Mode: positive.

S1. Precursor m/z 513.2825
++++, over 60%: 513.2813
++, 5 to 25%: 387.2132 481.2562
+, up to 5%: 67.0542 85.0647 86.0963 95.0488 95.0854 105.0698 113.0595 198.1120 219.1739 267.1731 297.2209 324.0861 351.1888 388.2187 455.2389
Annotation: Neutral losses: CH4O to 481.2562. Fragments with one fitting formula: 113.0595 C6H9O2+, 105.0698 C8H9+, 95.0854 C7H11+, 95.0488 C6H7O+, 86.0963 C5H12N+, 85.0647 C5H9O+, 67.0542 C5H7+. No formula scored well. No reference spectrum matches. tR 5.0 min.

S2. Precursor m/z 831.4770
++++, over 60%: 416.2420 [C24H34NO5+]
+++, 25 to 60%: 188.0550 [C7H10NO5+] 210.1120 [C11H16NO3+] 370.2368 [C23H32NO3+] 380.2209 [C24H30NO3+] 398.2314 [C24H32NO4+]
++, 5 to 25%: 84.0442 [C4H6NO+] 152.0339 [C7H6NO3+] 166.0858 [C9H12NO2+] 170.0444 [C7H8NO4+] 173.1321 [C13H17+] 201.1633 [C15H21+] 213.1633 [C16H21+] 227.1789 [C17H23+] 229.1945 [C17H25+] 336.1950 [C22H26NO2+] 417.2466 438.2237 [C23H34O8+•]
Annotation: Tentative composition C48H67N2O10+. tR 5.0 min.

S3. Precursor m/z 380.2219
++++, over 60%: 170.0445 380.2213 [C24H30NO3+ precursor]
+++, 25 to 60%: 336.1951 [C22H26NO2+ (C2H4O lost)]
++, 5 to 25%: 98.0235 [C4H4NO2+] 138.0547 [C7H8NO2+] 152.0703 [C8H10NO2+] 159.1165 [C12H15+] 173.1322 [C13H17+] 192.1016 [C11H14NO2+] 201.1635 [C15H21+] 211.1478 [C16H19+] 225.1633 [C17H21+] 229.1946 [C17H25+] 237.1634 [C18H21+] 279.1738 [C20H23O+] 305.1525 [C21H21O2+ (C3H9NO lost)] 352.2269 [C23H30NO2+ (CO lost)] 362.2093
Annotation: Ion formula C24H30NO3+; adduct and structure open. This scan alone may not settle the call. tR 5.0 min.

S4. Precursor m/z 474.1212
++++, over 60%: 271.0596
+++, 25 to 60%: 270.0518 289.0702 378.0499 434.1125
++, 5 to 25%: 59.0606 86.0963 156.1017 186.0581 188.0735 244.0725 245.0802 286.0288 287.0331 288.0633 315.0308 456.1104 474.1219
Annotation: Neutral losses: H2O to 456.1104. Fragments with one fitting formula: 156.1017 C8H14NO2+, 86.0963 C5H12N+, 59.0606 C2H7N2+. No formula scored well. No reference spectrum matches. tR 5.0 min.

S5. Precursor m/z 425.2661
++++, over 60%: 265.1906 407.2566 [C27H35O3+ (H2O lost)] 425.2671 [C27H37O4+ precursor]
+++, 25 to 60%: 85.0647 [C5H9O+] 120.0653 137.0959 [C9H13O+] 159.0802 [C11H11O+] 265.1584 [C19H21O+] 266.1937 283.1688 [C19H23O2+] 293.1866 311.1997 [C21H27O2+] 389.2466 [C27H33O2+ (2 H2O lost)]
++, 5 to 25%: 113.0595 [C6H9O2+] 123.0802 [C8H11O+] 220.1693 247.1477 [C19H19+] 295.2050 [C21H27O+]
Annotation: Ion formula C27H37O4+; adduct and structure open. tR 5.0 min.

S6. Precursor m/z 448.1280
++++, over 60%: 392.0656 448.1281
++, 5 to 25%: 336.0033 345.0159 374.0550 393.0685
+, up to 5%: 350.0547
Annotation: Reads as metal adduct ion. tR 5.0 min.

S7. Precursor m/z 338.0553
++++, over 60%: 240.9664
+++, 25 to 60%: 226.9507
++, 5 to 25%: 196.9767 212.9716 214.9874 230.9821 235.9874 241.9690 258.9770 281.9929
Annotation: Reads as inorganic or metal-containing ion. tR 5.0 min.

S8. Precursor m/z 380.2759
++++, over 60%: 380.2766 [C20H39NNaO4+ precursor]
++, 5 to 25%: 170.0445 173.1323 [C13H17+] 237.1634 336.1951
+, up to 5%: 81.0698 [C6H9+] 98.0235 [C4H4NO2+] 105.0698 [C8H9+] 107.0853 [C8H11+] 119.0853 [C9H11+] 138.0547 [C7H8NO2+] 145.1009 [C11H13+] 152.0702 [C8H10NO2+] 159.1166 [C12H15+] 161.1321 [C12H17+] 201.1633 [C15H21+] 229.1946 [C17H25+] 362.2070
Annotation: Ion formula C20H39NNaO4+; adduct and structure open. This ion alone may not settle the call. tR 5.1 min.

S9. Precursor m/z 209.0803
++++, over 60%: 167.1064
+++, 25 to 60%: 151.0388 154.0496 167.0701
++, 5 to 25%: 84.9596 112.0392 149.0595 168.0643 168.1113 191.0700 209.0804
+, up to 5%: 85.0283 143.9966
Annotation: Tentative composition C11H13O4+. Much of the strong signal is not assigned to this ion. tR 5.1 min.

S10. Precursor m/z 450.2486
++++, over 60%: 120.0654 [C4H10NO3+] 394.0706 414.2269 [C24H32NO5+ (2 H2O lost)]
+++, 25 to 60%: 74.0600 [C3H8NO+] 267.1742 [C19H23O+] 285.1845 [C19H25O2+] 393.0686
++, 5 to 25%: 102.0549 [C4H8NO2+] 105.0698 [C8H9+] 133.1010 [C10H13+] 249.1634 269.1898 [C19H25O+] 313.1795 [C20H25O3+] 331.1896 [C20H27O4+] 337.0048 338.0078 415.2299 432.2381 [C24H34NO6+ (H2O lost)]
Annotation: Ion C24H36NO7+, likely [M+H]+ of C24H35NO7; structure open. tR 5.1 min.

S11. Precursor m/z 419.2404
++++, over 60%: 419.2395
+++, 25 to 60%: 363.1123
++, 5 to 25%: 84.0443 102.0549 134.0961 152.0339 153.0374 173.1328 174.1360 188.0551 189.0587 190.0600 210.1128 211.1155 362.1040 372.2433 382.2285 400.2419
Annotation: Ion formula C22H36NaO6+; adduct and structure open. This scan alone may not settle the call. tR 5.1 min.

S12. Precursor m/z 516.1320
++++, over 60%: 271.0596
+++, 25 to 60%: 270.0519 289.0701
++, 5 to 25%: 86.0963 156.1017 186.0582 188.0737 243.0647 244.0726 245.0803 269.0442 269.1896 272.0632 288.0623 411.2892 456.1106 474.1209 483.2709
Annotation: Neutral losses: C2H2O to 474.1209, C2H4O2 to 456.1106. Fragments with one fitting formula: 156.1017 C8H14NO2+, 86.0963 C5H12N+. Ranked ion formulas (unconfirmed): C25H26NO9S+, score 0.24. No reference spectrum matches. tR 5.1 min.

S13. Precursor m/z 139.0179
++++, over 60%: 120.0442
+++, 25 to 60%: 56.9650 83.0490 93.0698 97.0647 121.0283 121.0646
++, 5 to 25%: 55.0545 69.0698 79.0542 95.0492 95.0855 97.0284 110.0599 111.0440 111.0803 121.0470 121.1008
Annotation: Probably not a sample metabolite as such: calcium adduct ion, CaC4H7N2O+. This scan alone may not settle the call. tR 5.1 min.

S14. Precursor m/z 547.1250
++++, over 60%: 485.1225 [C28H21O8+ (CH2O3 lost)]
++, 5 to 25%: 198.1122 243.0648 [C14H11O4+] 271.0596 [C15H11O5+] 272.0671 455.1162 470.0995 486.1276 529.1155
+, up to 5%: 483.1190 501.1217 530.1197
Annotation: Ion C29H23O11+, likely [M+H]+ of C29H22O11; structure open. tR 5.1 min.

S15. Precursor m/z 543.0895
++++, over 60%: 245.0441 [C13H9O5+]
+++, 25 to 60%: 203.0336 [C11H7O4+] 325.0336 [C17H9O7+]
++, 5 to 25%: 175.0385 [C10H7O3+] 246.0474 297.0388 [C16H9O6+] 298.0461 [C16H10O6+•] 299.0537 [C16H11O6+] 455.0754 [C26H15O8+ (C3H4O3 lost)] 483.0688 515.0967 [C28H19O10+ (CO lost)] 525.0812 [C29H17O10+ (H2O lost)] 543.0916 [C29H19O11+ precursor]
+, up to 5%: 473.0849 [C26H17O9+ (C3H2O2 lost)] 497.0855 [C28H17O9+ (CH2O2 lost)]
Annotation: Ion C29H19O11+, likely [M+H]+ of C29H18O11; structure open. tR 5.1 min.

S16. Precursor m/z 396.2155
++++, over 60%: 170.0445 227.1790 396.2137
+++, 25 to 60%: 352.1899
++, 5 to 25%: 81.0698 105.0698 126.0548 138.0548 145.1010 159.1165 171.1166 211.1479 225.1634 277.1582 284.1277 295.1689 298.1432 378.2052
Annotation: Neutral losses: H2O to 378.2052. Ranked ion formulas (unconfirmed): C24H30NO4+, score 0.85. Under C24H30NO4+: main product ions: 378.2052 C24H28NO3+, 352.1899 C22H26NO3+, 298.1432 C18H20NO3+, 295.1689 C20H23O2+, 284.1277 C17H18NO3+, 277.1582 C20H21O+, 227.1790 C17H23+, 225.1634 C17H21+, 211.1479 C16H19+, 171.1166 C13H15+, 170.0445 C7H8NO4+, 159.1165 C12H15+, 145.1010 C11H13+, 138.0548 C7H8NO2+, 126.0548 C6H8NO2+, 105.0698 C8H9+, 81.0698 C6H9+. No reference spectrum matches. tR 5.1 min.

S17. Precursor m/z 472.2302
++++, over 60%: 472.2283 [C24H35NNaO7+ precursor]
++, 5 to 25%: 142.0473 [C4H9NNaO3+] 207.0870 [C8H15O6+] 327.1924 [C19H28NaO3+] 353.1715 [C20H26NaO4+] 417.2237 [C22H34NaO6+ (C2HNO lost)] 454.2185 [C24H33NNaO6+ (H2O lost)]
+, up to 5%: 69.0698 [C5H9+] 71.0491 [C4H7O+] 81.0698 [C6H9+] 107.0853 [C8H11+] 121.1009 [C9H13+] 123.1166 [C9H15+] 215.1427 [C15H19O+] 219.1013 [C13H15O3+] 309.1825 [C19H26NaO2+] 410.2366 455.2213
Annotation: Ion C24H35NNaO7+, likely [M+Na]+ of C24H35NO7; structure open. tR 5.1 min.

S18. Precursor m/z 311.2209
++++, over 60%: 205.1221
+++, 25 to 60%: 206.1254 275.2002 [C18H27O2+ (2 H2O lost)]
++, 5 to 25%: 67.0543 [C5H7+] 71.0855 [C5H11+] 81.0698 [C6H9+] 83.0854 [C6H11+] 93.0698 [C7H9+] 95.0854 [C7H11+] 99.0803 [C6H11O+] 107.0854 [C8H11+] 133.1011 [C10H13+] 135.1166 [C10H15+] 159.1167 [C12H15+] 175.0962 [C8H15O4+] 177.1271 [C12H17O+] 231.9847 293.2118
Annotation: Ion formula C18H31O4+; adduct and structure open. tR 5.2 min.

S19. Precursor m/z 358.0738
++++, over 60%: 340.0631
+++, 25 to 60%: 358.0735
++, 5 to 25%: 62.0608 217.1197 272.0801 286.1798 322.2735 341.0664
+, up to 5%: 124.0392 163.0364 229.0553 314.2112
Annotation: Neutral losses: H2O to 340.0631. Ranked ion formulas (unconfirmed): C12H17NNaO10+, score 0.42. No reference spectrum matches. tR 5.2 min.

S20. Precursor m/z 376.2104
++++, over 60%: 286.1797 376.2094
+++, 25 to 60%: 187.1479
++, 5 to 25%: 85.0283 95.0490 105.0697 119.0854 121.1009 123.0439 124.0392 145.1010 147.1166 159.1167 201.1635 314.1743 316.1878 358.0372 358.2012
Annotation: Ranked ion formulas (unconfirmed): C21H30NO5+, score 0.87. If right, neutral C21H29NO5, [M+H]+. Under C21H30NO5+: fragments: 358.2012 C21H28NO4+, 314.1743 C19H24NO3+, 286.1797 C18H24NO2+, 201.1635 C15H21+, 187.1479 C14H19+, 159.1167 C12H15+, 147.1166 C11H15+, 145.1010 C11H13+, 124.0392 C6H6NO2+, 123.0439 C7H7O2+, 121.1009 C9H13+, 119.0854 C9H11+, 105.0697 C8H9+, 95.0490 C6H7O+, 85.0283 C4H5O2+. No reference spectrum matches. tR 5.2 min.

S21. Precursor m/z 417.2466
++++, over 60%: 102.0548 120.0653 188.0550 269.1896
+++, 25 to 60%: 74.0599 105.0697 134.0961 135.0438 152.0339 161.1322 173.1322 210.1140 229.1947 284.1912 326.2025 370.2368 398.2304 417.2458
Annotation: Tentative composition C24H34NO5+. What was isolated is the M+1 isotope of that ion. tR 5.2 min.

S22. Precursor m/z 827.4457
++++, over 60%: 324.1948 [C21H26NO2+]
+++, 25 to 60%: 161.1321 [C12H17+] 162.0546 [C9H8NO2+] 164.0702 [C9H10NO2+] 190.0859 [C11H12NO2+] 208.0964 [C11H14NO3+] 282.1845 [C19H24NO+] 352.1896 [C22H26NO3+] 396.2158 [C24H30NO4+] 414.2264 [C24H32NO5+]
++, 5 to 25%: 105.0697 [C8H9+] 121.0645 [C8H9O+] 283.1876 296.2001 [C20H26NO+] 325.1982 353.1933 378.2053 [C24H28NO3+] 415.2299
Annotation: Tentative composition C48H63N2O10+. tR 5.2 min.

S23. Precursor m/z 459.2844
++++, over 60%: 324.1951 [C21H26NO2+]
+++, 25 to 60%: 85.0646 [C5H9O+] 161.1322 [C12H17+] 162.0547 [C9H8NO2+] 164.0703 [C9H10NO2+] 190.0858 [C11H12NO2+] 208.0965 [C11H14NO3+] 282.1844 [C19H24NO+] 352.1898 396.2161 [C24H30NO4+ (C2H9NO lost)] 414.2264 [C24H32NO5+ (C2H7N lost)] 423.2509 441.2605
++, 5 to 25%: 105.0697 [C8H9+] 113.0595 [C6H9O2+] 121.0646 [C8H9O+] 281.1531 [C19H21O2+] 296.2003 [C20H26NO+]
Annotation: Tentative composition C26H39N2O5+. tR 5.2 min.

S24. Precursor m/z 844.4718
++++, over 60%: 324.1950 [C21H26NO2+] 414.2265 [C24H32NO5+]
+++, 25 to 60%: 190.0860 [C11H12NO2+] 208.0965 [C11H14NO3+] 282.1846 [C19H24NO+] 352.1898 [C22H26NO3+] 396.2161 [C24H30NO4+]
++, 5 to 25%: 105.0697 [C8H9+] 121.0646 [C8H9O+] 161.1322 [C12H17+] 162.0547 [C9H8NO2+] 164.0703 [C9H10NO2+] 296.2003 [C20H26NO+] 325.2004 353.1936 378.2055 [C24H28NO3+] 415.2300
+, up to 5%: 397.2193
Annotation: Tentative composition C48H66N3O10+. This ion alone may not settle the call. tR 5.2 min.

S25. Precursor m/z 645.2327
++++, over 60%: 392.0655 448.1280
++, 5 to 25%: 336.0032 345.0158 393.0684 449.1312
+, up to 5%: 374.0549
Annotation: Tentative composition C33H39O13+. What was isolated is the M+2 isotope of that ion. tR 5.2 min.

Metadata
Sample origin: Alternaria
MS platform: Q Exactive
Method: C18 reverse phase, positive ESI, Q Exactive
Extract: ethyl acetate
Time: 3 weeks
Material: fungal culture extract
Project: Chemical and Genetic Fungal Diversity
MassIVE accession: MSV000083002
